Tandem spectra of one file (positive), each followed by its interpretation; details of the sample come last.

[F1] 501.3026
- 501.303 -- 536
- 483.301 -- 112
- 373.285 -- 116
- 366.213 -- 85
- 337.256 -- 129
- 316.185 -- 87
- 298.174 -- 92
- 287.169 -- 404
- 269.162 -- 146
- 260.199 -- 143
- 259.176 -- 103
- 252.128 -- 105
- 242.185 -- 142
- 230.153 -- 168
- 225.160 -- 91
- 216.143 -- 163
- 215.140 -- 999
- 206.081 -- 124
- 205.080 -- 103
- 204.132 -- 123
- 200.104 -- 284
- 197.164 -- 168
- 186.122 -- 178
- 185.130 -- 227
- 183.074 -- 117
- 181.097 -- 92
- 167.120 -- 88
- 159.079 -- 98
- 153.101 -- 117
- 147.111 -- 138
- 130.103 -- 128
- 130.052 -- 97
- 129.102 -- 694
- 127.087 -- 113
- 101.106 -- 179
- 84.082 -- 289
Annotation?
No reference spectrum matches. No formula scored well. Fragments with one fitting formula: 101.106 C5H13N2+, 84.082 C5H10N+. It comes off at 55 s.

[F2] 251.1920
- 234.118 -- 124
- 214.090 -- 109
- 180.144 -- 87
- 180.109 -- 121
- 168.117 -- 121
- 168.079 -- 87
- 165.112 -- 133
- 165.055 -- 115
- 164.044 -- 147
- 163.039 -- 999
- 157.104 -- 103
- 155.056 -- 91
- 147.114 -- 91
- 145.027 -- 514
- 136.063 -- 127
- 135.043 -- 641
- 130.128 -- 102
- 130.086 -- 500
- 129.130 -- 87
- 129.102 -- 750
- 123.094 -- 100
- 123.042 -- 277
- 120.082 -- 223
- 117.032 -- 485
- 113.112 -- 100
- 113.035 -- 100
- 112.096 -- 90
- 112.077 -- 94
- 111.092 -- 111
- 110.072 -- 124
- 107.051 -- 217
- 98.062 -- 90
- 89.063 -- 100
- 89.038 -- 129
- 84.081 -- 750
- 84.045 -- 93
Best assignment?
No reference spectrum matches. No formula scored well. It comes off at 56 s.

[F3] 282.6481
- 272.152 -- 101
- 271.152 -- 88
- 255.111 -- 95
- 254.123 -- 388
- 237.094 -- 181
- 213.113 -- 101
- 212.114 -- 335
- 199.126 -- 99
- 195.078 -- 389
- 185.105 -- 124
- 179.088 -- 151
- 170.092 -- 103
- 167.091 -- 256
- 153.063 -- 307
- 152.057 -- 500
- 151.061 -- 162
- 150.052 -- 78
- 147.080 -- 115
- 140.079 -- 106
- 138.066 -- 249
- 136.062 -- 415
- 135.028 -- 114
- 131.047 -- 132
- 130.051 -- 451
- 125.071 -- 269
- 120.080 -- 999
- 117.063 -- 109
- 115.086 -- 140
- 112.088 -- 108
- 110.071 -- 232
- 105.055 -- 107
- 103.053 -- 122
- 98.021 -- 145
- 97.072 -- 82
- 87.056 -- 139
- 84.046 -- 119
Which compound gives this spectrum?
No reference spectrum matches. No formula scored well. It comes off at 59 s.

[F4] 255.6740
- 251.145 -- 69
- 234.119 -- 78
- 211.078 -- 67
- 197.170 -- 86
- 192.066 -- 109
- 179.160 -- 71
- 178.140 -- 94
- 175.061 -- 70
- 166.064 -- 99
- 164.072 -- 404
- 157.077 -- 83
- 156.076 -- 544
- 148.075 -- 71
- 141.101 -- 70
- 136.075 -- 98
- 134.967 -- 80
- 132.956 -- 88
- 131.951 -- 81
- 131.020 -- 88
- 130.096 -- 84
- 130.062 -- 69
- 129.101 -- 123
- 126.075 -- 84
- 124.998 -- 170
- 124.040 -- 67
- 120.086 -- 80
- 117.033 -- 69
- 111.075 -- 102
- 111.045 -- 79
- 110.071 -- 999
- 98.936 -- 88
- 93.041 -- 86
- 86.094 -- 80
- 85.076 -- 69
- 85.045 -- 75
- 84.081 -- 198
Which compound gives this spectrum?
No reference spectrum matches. No formula scored well. It comes off at 63 s.

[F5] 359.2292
- 261.166 -- 41
- 260.160 -- 226 (C11H22N3O4+ (loss of C5H9NO))
- 244.137 -- 21
- 243.134 -- 72 (C11H19N2O4+ (loss of C5H12N2O))
- 226.105 -- 21
- 213.158 -- 25
- 196.062 -- 22
- 186.165 -- 23
- 185.165 -- 258 (C10H21N2O+ (loss of C6H10N2O4))
- 148.078 -- 35
- 147.076 -- 742 (C5H11N2O3+)
- 145.053 -- 21
- 131.116 -- 28
- 131.054 -- 71
- 130.050 -- 999 (C5H8NO3+)
- 127.042 -- 22
- 102.055 -- 28
- 101.069 -- 60
- 86.097 -- 151 (C5H12N+)
- 84.044 -- 126 (C4H6NO+)
Best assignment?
Tentatively Val-Ile-Gln, CCC(C)C(NC(=O)C(N)C(C)C)C(=O)NC(CCC(N)=O)C(=O)O or a related isomer (C16H30N4O5, [M+H]+). Likely class: Polypeptides. Confidence 0.50. It comes off at 64 s.
Possible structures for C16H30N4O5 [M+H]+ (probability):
30% Val-Leu-Gln, CC(C)CC(NC(=O)C(N)C(C)C)C(=O)NC(CCC(N)=O)C(=O)O
11% Val-Ile-Gln, CCC(C)C(NC(=O)C(N)C(C)C)C(=O)NC(CCC(N)=O)C(=O)O
59% something else

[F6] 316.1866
- 272.162 -- 53
- 227.101 -- 169 (C10H15N2O4+ (loss of C4H11NO))
- 217.119 -- 284 (C9H17N2O4+ (loss of C5H9NO))
- 215.143 -- 111
- 213.128 -- 83
- 202.122 -- 69 (C13H16NO+ (loss of CH10N2O4))
- 201.124 -- 106 (C9H17N2O3+ (loss of C5H9NO2))
- 200.139 -- 263 (C9H18N3O2+ (loss of C5H8O3))
- 199.110 -- 162
- 185.165 -- 65 (C10H21N2O+ (loss of C4H5NO4))
- 181.100 -- 78
- 173.127 -- 353 (C8H17N2O2+ (loss of C6H9NO3))
- 173.096 -- 54 (C12H13O+ (loss of C2H13N3O4))
- 169.021 -- 70
- 164.074 -- 58
- 163.047 -- 63
- 162.028 -- 52
- 156.117 -- 101
- 155.120 -- 63
- 151.076 -- 57 (C9H11O2+ (loss of C5H15N3O3))
- 146.062 -- 77
- 142.084 -- 162
- 141.102 -- 87 (C7H13N2O+ (loss of C7H13NO4))
- 139.098 -- 85
- 138.089 -- 146 (C3H12N3O3+ (loss of C11H14O2))
- 136.061 -- 76 (C4H10NO4+ (loss of C10H16N2O))
- 128.106 -- 278 (C7H14NO+ (loss of C7H12N2O4))
- 126.061 -- 57
- 124.038 -- 55
- 117.074 -- 85
- 116.070 -- 999 (C5H10NO2+)
- 114.053 -- 87
- 113.109 -- 109
- 110.026 -- 58
- 84.049 -- 112
- 55.051 -- 54
Which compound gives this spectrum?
Ion C14H26N3O5+, likely [M+H]+ of C14H25N3O5; structure open. Confidence 0.84. It comes off at 64 s.
Possible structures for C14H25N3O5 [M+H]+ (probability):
22% Thr-Val-Pro, CC(C)C(NC(=O)C(N)C(C)O)C(=O)N1CCCC1C(=O)O
10% Ser-Ile-Pro, CCC(C)C(NC(=O)C(N)CO)C(=O)N1CCCC1C(=O)O
10% Ser-Leu-Pro, CC(C)CC(NC(=O)C(N)CO)C(=O)N1CCCC1C(=O)O
7% Val-Thr-Pro, CC(C)C(N)C(=O)NC(C(=O)N1CCCC1C(=O)O)C(C)O
6% Leu-Ser-Pro, CC(C)CC(N)C(=O)NC(CO)C(=O)N1CCCC1C(=O)O
45% something else

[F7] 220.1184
- 202.108 -- 320 (C9H16NO4+ (loss of H2O))
- 185.093 -- 146
- 184.097 -- 279 (C9H14NO3+ (loss of 2 H2O))
- 184.021 -- 117
- 170.080 -- 121 (C8H12NO3+ (loss of CH6O2))
- 156.110 -- 146
- 156.092 -- 121
- 143.089 -- 146
- 142.086 -- 495 (C7H12NO2+ (loss of C2H6O3))
- 138.091 -- 135 (C8H12NO+ (loss of CH6O4))
- 130.061 -- 137
- 125.078 -- 181
- 124.075 -- 999 (C7H10NO+ (loss of C2H8O4))
- 120.080 -- 281
- 116.032 -- 114
- 112.087 -- 173
- 109.102 -- 139 (C8H13+ (loss of CH5NO5))
- 107.973 -- 127
- 103.076 -- 250 (C5H11O2+ (loss of C4H7NO3))
- 103.053 -- 110 (C8H7+ (loss of CH11NO5))
- 99.077 -- 121
- 98.023 -- 626 (C4H4NO2+ (loss of C5H14O3))
- 97.082 -- 121
- 96.105 -- 169
- 96.079 -- 464
- 96.058 -- 129
- 96.044 -- 142 (C5H6NO+ (loss of C4H12O4))
- 95.050 -- 643 (C6H7O+ (loss of C3H11NO4))
- 94.067 -- 250
- 90.057 -- 372
- 86.096 -- 158 (C5H12N+ (loss of C4H6O5))
- 85.067 -- 219
- 83.049 -- 129 (C5H7O+ (loss of C4H11NO4))
- 81.070 -- 125 (C6H9+ (loss of C3H9NO5))
- 79.063 -- 162
- 77.041 -- 110
Best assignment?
[M+H]+ of C9H17NO5; best candidate, uncertain: pantothenic acid, CC(C)(CO)C(O)C(=O)NCCC(=O)O. Confidence 0.56. It comes off at 69 s.
Possible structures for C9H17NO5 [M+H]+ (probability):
56% pantothenic acid, CC(C)(CO)C(O)C(=O)NCCC(=O)O
4% 3-[(2,4-dihydroxy-4-methylpentanoyl)amino]propanoic acid, CC(C)(O)CC(O)C(=O)NCCC(=O)O
40% something else

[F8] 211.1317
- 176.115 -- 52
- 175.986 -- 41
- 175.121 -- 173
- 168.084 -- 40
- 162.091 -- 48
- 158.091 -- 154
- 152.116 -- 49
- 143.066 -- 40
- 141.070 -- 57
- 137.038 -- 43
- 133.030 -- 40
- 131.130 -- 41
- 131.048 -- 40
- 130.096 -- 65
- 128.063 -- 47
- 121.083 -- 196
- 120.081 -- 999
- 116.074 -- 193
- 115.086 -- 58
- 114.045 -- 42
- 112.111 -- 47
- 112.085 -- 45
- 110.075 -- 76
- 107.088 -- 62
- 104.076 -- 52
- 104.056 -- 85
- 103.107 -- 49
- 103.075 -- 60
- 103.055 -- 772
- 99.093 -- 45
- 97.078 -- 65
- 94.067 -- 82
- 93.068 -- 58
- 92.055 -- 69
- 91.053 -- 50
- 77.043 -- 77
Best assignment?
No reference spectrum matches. No formula scored well. It comes off at 69 s.

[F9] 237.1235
- 229.054 -- 61
- 228.052 -- 50
- 222.126 -- 56
- 218.073 -- 51
- 210.041 -- 52
- 206.997 -- 54
- 200.059 -- 65
- 186.125 -- 56
- 181.060 -- 48 (C8H9N2O3+ (loss of C4H8))
- 178.908 -- 52
- 168.092 -- 59
- 165.084 -- 48
- 164.022 -- 96
- 147.014 -- 98
- 143.995 -- 52
- 137.024 -- 49 (C7H5O3+ (loss of C5H12N2))
- 130.084 -- 76
- 130.062 -- 52
- 129.102 -- 51
- 128.002 -- 139
- 121.086 -- 134
- 120.106 -- 61
- 120.081 -- 999
- 118.071 -- 71
- 113.067 -- 69
- 112.087 -- 76
- 110.974 -- 56
- 109.081 -- 54
- 105.071 -- 62 (C8H9+ (loss of C4H8N2O3))
- 103.053 -- 230 (C8H7+ (loss of C4H10N2O3))
- 98.061 -- 78 (C5H8NO+ (loss of C7H9NO2))
- 94.059 -- 54
- 93.070 -- 72 (C7H9+ (loss of C5H8N2O3))
- 85.086 -- 76
- 83.972 -- 49
- 80.049 -- 65 (C5H6N+ (loss of C7H11NO3))
Identity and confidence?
Ion C12H17N2O3+, likely [M+H]+ of C12H16N2O3; structure open. Likely class: Carboxylic acids and derivatives. Confidence 0.81. It comes off at 70 s.

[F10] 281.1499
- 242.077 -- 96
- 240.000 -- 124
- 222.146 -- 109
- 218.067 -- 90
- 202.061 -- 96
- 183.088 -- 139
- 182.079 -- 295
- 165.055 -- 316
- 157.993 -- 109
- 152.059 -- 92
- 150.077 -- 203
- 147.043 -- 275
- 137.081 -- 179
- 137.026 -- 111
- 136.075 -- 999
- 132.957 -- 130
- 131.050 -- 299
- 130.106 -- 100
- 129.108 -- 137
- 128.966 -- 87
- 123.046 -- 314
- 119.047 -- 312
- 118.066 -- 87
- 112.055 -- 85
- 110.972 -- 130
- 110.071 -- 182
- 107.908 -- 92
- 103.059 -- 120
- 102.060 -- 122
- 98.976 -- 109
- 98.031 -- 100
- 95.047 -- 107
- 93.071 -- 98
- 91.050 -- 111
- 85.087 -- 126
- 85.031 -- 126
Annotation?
Ion C14H21N2O4+, likely [M+H]+ of C14H20N2O4; structure open. It comes off at 72 s.

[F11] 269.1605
- 260.199 -- 68
- 259.001 -- 62
- 251.145 -- 90
- 208.979 -- 67
- 189.020 -- 64
- 180.042 -- 80
- 178.132 -- 107
- 177.064 -- 132
- 170.083 -- 70
- 167.091 -- 72
- 157.073 -- 71 (C5H9N4O2+ (loss of C7H12O))
- 156.077 -- 262 (C6H10N3O2+ (loss of C6H11NO))
- 136.989 -- 67
- 136.084 -- 84
- 136.061 -- 450
- 135.080 -- 78 (C9H11O+ (loss of C3H10N4O2))
- 133.058 -- 64
- 130.104 -- 72
- 130.050 -- 71 (C5H8NO3+ (loss of C7H13N3))
- 129.098 -- 133
- 127.010 -- 72
- 126.969 -- 83
- 125.109 -- 70
- 124.091 -- 62
- 118.062 -- 92 (C3H8N3O2+ (loss of C9H13NO))
- 116.072 -- 98 (C5H10NO2+ (loss of C7H11N3O))
- 115.090 -- 62
- 113.071 -- 90 (C5H9N2O+ (loss of C7H12N2O2))
- 112.046 -- 70
- 110.089 -- 136
- 110.071 -- 999 (C5H8N3+ (loss of C7H13NO3))
- 107.051 -- 75
- 96.046 -- 99
- 93.045 -- 136 (C5H5N2+ (loss of C7H16N2O3))
- 86.097 -- 61 (C5H12N+ (loss of C7H9N3O3))
- 77.039 -- 80 (C6H5+ (loss of C6H16N4O3))
What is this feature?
Tentatively Histidinyl-Isoleucine, CCC(C)C(NC(=O)C(N)Cc1c[nH]cn1)C(=O)O or a related isomer (C12H20N4O3, [M+H]+). Likely class: Carboxylic acids and derivatives. Confidence 0.56. It comes off at 76 s.
Possible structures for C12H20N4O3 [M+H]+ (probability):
20% Histidinyl-Leucine, CC(C)CC(NC(=O)C(N)Cc1c[nH]cn1)C(=O)O
13% Histidinyl-Isoleucine, CCC(C)C(NC(=O)C(N)Cc1c[nH]cn1)C(=O)O
67% something else

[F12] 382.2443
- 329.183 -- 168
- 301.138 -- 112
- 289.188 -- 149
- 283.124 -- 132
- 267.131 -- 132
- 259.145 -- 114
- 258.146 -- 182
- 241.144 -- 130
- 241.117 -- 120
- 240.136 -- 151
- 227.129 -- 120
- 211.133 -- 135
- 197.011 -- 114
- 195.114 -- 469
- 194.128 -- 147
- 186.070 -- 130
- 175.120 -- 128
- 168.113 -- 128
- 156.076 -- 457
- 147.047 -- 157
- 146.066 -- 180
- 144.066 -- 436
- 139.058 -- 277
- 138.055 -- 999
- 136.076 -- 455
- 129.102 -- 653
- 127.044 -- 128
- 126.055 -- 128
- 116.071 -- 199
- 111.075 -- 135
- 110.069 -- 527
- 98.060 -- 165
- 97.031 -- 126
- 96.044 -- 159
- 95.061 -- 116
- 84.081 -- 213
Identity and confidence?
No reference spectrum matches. No formula scored well. Fragments with one fitting formula: 116.071 C5H10NO2+, 95.061 C5H7N2+, 84.081 C5H10N+. It comes off at 79 s.

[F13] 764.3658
- 764.366 -- 966 (C31H54N7O15+ (precursor))
- 748.363 -- 72
- 747.356 -- 122
- 746.356 -- 375 (C31H52N7O14+ (loss of H2O))
- 675.322 -- 91 (C28H47N6O13+ (loss of C3H7NO2))
- 657.315 -- 109 (C26H49N4O15+ (loss of C5H5N3))
- 622.031 -- 274
- 563.291 -- 64
- 562.291 -- 325
- 561.288 -- 999 (C23H41N6O10+)
- 543.275 -- 105
- 473.246 -- 127
- 472.240 -- 310
- 419.243 -- 89
- 418.226 -- 235
- 402.198 -- 66
- 401.198 -- 359
- 383.196 -- 116
- 330.194 -- 73
- 329.181 -- 147
- 311.174 -- 67 (C19H23N2O2+)
- 301.140 -- 83
- 290.189 -- 77
- 289.186 -- 343 (C12H25N4O4+)
- 259.149 -- 104
- 258.145 -- 392
- 240.136 -- 65
- 195.113 -- 282 (C10H15N2O2+)
- 191.117 -- 63 (C11H15N2O+)
- 147.079 -- 90
- 138.054 -- 130
- 130.105 -- 58
- 129.102 -- 416
- 126.054 -- 116 (C6H8NO2+)
- 116.071 -- 60 (C5H10NO2+)
- 103.059 -- 58
What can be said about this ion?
Tentatively CC(=O)NC1C(O)OC(CO)C(O)C1OC(C)C(=O)NC(C)C(=O)NC(CCC(=O)NC(CCCCN)C(=O)NC(C)C(=O)NC(C)C(=O)O)C(=O)O or a related isomer (C31H53N7O15, [M+H]+). Likely class: Polypeptides. Confidence 0.53. It comes off at 80 s.
Possible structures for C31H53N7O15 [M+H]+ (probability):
42% CC(=O)NC1C(O)OC(CO)C(O)C1OC(C)C(=O)NC(C)C(=O)NC(CCC(=O)NC(CCCCN)C(=O)NC(C)C(=O)NC(C)C(=O)O)C(=O)O
58% something else

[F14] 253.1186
- 219.143 -- 56
- 207.003 -- 45
- 191.959 -- 70
- 191.142 -- 67
- 190.104 -- 49
- 188.935 -- 44
- 174.131 -- 52
- 167.016 -- 43
- 166.089 -- 111
- 166.034 -- 46
- 162.093 -- 71
- 149.055 -- 52 (C4H9N2O4+ (loss of C8H8))
- 149.016 -- 66
- 148.077 -- 71
- 145.042 -- 57
- 144.081 -- 56 (C10H10N+ (loss of C2H7NO4))
- 144.054 -- 41
- 144.026 -- 45
- 142.062 -- 48
- 141.006 -- 55
- 139.086 -- 53 (C7H11N2O+ (loss of C5H6O3))
- 136.996 -- 47
- 133.072 -- 43
- 122.090 -- 76
- 121.084 -- 130
- 121.031 -- 52
- 120.080 -- 999
- 119.107 -- 66
- 117.055 -- 48 (C5H9O3+ (loss of C7H8N2O))
- 115.091 -- 70
- 110.073 -- 43
- 107.053 -- 78
- 103.054 -- 186 (C8H7+ (loss of C4H10N2O4))
- 91.051 -- 50 (C2H7N2O2+ (loss of C10H10O2))
- 84.081 -- 107 (C5H10N+ (loss of C7H7NO4))
- 75.042 -- 41
Which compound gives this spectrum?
Ion C12H17N2O4+, likely [M+H]+ of C12H16N2O4; structure open. Likely class: Carboxylic acids and derivatives. Confidence 0.80. It comes off at 86 s.

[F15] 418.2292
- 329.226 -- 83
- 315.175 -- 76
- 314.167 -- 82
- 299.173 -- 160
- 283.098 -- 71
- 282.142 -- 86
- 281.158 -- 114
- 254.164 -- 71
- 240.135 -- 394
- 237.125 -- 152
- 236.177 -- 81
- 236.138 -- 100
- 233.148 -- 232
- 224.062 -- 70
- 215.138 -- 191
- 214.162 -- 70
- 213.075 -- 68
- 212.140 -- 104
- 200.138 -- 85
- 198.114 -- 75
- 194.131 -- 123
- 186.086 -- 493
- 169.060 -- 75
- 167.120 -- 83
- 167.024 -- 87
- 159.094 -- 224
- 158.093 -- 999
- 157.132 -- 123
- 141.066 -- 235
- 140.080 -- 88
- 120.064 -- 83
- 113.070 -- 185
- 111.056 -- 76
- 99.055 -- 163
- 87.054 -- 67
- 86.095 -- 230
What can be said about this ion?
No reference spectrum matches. No formula scored well. Fragments with one fitting formula: 111.056 C5H7N2O+, 87.054 C3H7N2O+, 86.095 C5H12N+. It comes off at 88 s.

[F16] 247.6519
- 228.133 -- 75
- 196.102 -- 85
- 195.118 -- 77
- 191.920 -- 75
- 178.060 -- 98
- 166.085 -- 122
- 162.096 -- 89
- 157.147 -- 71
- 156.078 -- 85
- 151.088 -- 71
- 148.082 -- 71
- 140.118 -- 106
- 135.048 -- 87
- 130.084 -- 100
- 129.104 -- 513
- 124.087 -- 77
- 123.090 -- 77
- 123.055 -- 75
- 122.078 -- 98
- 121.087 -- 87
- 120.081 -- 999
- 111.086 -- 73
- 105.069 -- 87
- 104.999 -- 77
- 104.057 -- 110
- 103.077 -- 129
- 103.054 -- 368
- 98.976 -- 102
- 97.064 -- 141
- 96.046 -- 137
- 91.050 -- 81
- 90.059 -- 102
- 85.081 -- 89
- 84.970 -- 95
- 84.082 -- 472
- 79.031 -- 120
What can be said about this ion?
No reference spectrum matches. No formula scored well. It comes off at 98 s.

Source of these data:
Organism: Solanum tuberosum
MS platform: maXis Impact
Strain: Atlantic
Method: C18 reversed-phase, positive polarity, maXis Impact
Flesh color: White
Material: potato tuber
Treatment: Baked
Dataset: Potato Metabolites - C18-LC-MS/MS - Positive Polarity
